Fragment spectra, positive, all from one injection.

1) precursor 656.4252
peak_list = [(109.100, 66), (120.964, 97), (164.008, 719, "C2H8NNaO4P+"), (177.167, 84), (182.016, 100), (274.981, 71), (286.823, 60), (311.033, 66), (321.166, 89), (389.092, 84), (402.199, 66), (437.284, 60), (444.795, 71), (494.428, 81), (515.402, 131), (613.387, 194, "C31H59NaO8P+ (C2H5N lost)"), (614.387, 163), (656.427, 999, "C33H64NNaO8P+ (precursor)")]
Result: C33H64NNaO8P+; most likely C33H64NO8P as [M+Na]+. No structure assigned. Likely class: Glycerophospholipids. Confidence 0.75. RT = 7.6 min

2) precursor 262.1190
peak_list = [(84.080, 166), (86.097, 827, "C5H12N+"), (91.055, 249, "C7H7+"), (118.065, 201, "C8H8N+"), (120.080, 171, "C8H10N+"), (130.063, 225), (132.081, 412, "C9H10N+"), (144.082, 259, "C10H10N+"), (146.060, 444, "C9H8NO+"), (157.134, 756), (171.112, 152), (175.088, 297), (188.071, 999, "C11H10NO2+ (C2H6N2O lost)"), (203.083, 295), (205.100, 440), (244.166, 708), (245.092, 571, "C13H13N2O3+ (NH3 lost)"), (262.119, 155, "C13H16N3O3+ (precursor)")]
Result: C13H16N3O3+; most likely C13H15N3O3 as [M+H]+. No structure assigned. Confidence 0.76. RT = 1.3 min.
Possible structures for C13H15N3O3 [M+H]+ (probability): Glycyl-tryptophan, NCC(=O)NC(Cc1c[nH]c2ccccc12)C(=O)O 0.25 | Trp-gly, NC(Cc1c[nH]c2ccccc12)C(=O)NCC(=O)O 0.06 | not listed 0.69

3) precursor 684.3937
peak_list = [(86.096, 269, "C5H12N+"), (112.087, 65, "C5H10N3+"), (155.081, 70, "C7H11N2O2+"), (169.108, 165, "C7H13N4O+"), (197.104, 106, "C8H13N4O2+"), (213.087, 84), (215.140, 392, "C10H19N2O3+"), (229.155, 170, "C11H21N2O3+"), (230.114, 999), (231.115, 118), (243.135, 603), (244.137, 83), (356.220, 342), (413.230, 117), (427.293, 108), (455.288, 396), (456.290, 90), (684.393, 190, "C31H54N7O10+ (precursor)")]
Result: C31H54N7O10+; most likely C31H53N7O10 as [M+H]+. No structure assigned. Likely class: Carboxylic acids and derivatives. Confidence 0.90. RT = 2.5 min

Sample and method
Organism: Escherichia coli
MS platform: maXis 4G
Preparation in this study: Direct injection of untreated culture supernatant (no SPE) on a maXis 4G QTOF mass spectrometer.
Setting: American Gut bloom isolates
Extract: untreated, no SPE
Material: culture supernatant
Method: direct injection, maXis 4G
Study: AMG Bloom Attack untreated supernatant
Keywords: bloom, bacteria, cultures
Repository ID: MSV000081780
